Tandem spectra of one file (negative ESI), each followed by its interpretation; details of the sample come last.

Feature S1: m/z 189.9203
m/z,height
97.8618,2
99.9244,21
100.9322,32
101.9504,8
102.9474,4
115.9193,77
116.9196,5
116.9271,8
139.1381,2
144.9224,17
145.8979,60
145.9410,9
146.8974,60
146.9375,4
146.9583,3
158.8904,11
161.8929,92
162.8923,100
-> Likely inorganic or metal-containing ion. Estimated probability 0.80. Retention 38.6 min. CE 21.5.

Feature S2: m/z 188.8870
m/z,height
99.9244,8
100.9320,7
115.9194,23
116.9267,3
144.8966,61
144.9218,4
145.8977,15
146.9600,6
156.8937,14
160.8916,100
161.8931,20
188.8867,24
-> Likely inorganic or metal-containing ion. Estimated probability 0.80. Retention 38.6 min. CE 21.5.

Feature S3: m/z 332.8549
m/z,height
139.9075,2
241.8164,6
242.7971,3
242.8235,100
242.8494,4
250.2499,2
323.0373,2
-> Likely inorganic or metal-containing ion. Estimated probability 0.80. Retention 38.6 min. CE 21.5.

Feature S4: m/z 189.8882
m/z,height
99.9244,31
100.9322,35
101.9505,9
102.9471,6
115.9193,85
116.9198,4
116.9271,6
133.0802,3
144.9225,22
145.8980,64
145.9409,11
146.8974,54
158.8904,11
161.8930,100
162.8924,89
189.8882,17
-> Likely inorganic or metal-containing ion. Estimated probability 0.80. The spectrum may be mixed. Retention 38.6 min. CE 21.5.

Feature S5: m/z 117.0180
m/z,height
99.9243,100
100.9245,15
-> Likely inorganic or metal-containing ion. This scan alone may not settle the call. Estimated probability 0.78. The spectrum may be mixed. Retention 38.6 min. CE 21.5.

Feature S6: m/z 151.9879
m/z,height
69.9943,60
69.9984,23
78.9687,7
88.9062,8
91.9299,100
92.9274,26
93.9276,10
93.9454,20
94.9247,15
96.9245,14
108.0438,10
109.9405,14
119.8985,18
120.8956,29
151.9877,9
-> Likely inorganic or metal-containing ion. Estimated probability 0.80. Retention 38.6 min. CE 21.5.

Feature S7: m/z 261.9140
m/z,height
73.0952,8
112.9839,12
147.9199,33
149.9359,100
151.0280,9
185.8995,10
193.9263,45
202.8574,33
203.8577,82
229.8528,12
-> Likely inorganic or metal-containing ion. Estimated probability 0.80. Retention 38.6 min. CE 21.5.

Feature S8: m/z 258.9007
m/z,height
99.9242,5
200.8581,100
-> Likely inorganic or metal-containing ion. This scan alone may not settle the call. Estimated probability 0.78. Retention 38.6 min. CE 21.5.

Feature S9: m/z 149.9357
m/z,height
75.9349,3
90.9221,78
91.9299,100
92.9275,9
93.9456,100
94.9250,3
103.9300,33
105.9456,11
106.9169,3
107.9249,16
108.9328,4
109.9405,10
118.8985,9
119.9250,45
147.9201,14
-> Likely inorganic or metal-containing ion. Estimated probability 0.80. Retention 38.6 min. CE 21.5.

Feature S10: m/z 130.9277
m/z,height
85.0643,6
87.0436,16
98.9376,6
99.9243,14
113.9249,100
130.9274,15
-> Likely inorganic or metal-containing ion. Estimated probability 0.80. Retention 38.6 min. CE 21.5.

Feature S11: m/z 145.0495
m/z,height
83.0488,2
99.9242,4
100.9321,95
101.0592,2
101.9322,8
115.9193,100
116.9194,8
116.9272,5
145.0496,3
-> Likely inorganic or metal-containing ion. Estimated probability 0.80. The spectrum may be mixed. Retention 38.6 min. CE 21.5.

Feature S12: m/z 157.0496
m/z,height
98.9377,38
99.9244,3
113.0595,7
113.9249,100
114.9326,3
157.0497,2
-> Likely inorganic or metal-containing ion. Estimated probability 0.80. The spectrum may be mixed. Retention 38.7 min. CE 21.5.

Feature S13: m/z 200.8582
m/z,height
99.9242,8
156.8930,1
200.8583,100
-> Likely inorganic or metal-containing ion. This scan alone may not settle the call. Estimated probability 0.78. Retention 38.7 min. CE 21.5.

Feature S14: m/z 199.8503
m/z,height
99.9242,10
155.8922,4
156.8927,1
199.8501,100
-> Likely inorganic or metal-containing ion. Estimated probability 0.80. Retention 38.7 min. CE 21.5.

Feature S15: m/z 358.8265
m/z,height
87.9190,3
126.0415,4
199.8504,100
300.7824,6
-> Likely inorganic or metal-containing ion. Estimated probability 0.65. Retention 38.7 min. CE 21.5.

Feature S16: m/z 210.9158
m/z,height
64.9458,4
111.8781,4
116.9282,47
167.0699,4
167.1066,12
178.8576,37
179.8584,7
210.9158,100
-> Likely inorganic or metal-containing ion. Estimated probability 0.80. Retention 38.7 min. CE 21.5.

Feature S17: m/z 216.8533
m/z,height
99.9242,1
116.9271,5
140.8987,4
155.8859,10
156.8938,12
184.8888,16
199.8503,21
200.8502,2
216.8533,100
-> Likely inorganic or metal-containing ion. Estimated probability 0.80. Retention 38.7 min. CE 21.5.

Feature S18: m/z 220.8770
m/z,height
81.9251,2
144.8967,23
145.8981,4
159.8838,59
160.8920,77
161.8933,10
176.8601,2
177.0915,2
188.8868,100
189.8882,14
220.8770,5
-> Likely inorganic or metal-containing ion. Estimated probability 0.80. Retention 38.7 min. CE 21.5.

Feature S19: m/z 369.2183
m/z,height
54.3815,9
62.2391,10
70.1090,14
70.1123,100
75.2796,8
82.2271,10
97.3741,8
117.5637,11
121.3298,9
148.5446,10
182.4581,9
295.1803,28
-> Ion formula probably C22H29N2O3-. This scan alone may not settle the call. Some main peaks are unassigned, so the spectrum may be mixed. Retention 38.7 min. CE 21.5.

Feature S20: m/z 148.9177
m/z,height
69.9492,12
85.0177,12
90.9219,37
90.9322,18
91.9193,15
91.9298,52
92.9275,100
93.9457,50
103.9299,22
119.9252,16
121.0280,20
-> Likely inorganic or metal-containing ion. Estimated probability 0.80. Retention 38.7 min. CE 21.5.

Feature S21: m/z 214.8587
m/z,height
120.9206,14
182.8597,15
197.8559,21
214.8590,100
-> Likely inorganic or metal-containing ion. Estimated probability 0.80. Retention 38.7 min. CE 21.5.

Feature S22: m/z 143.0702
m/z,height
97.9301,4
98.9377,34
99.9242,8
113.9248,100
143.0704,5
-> Likely inorganic or metal-containing ion. Estimated probability 0.80. The spectrum may be mixed. Retention 38.7 min. CE 21.5.

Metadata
Sample origin: Solanum lycopersicum
Instrument: Thermo Q Exactive Plus Orbitrap
Study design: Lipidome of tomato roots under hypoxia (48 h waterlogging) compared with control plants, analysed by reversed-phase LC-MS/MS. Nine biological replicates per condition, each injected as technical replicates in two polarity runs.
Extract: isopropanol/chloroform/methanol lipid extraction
Material: roots
Strain: Moneymaker
Treatment: hypoxia (48 h waterlogging)
Method: C30 reversed phase, negative mode
Dataset: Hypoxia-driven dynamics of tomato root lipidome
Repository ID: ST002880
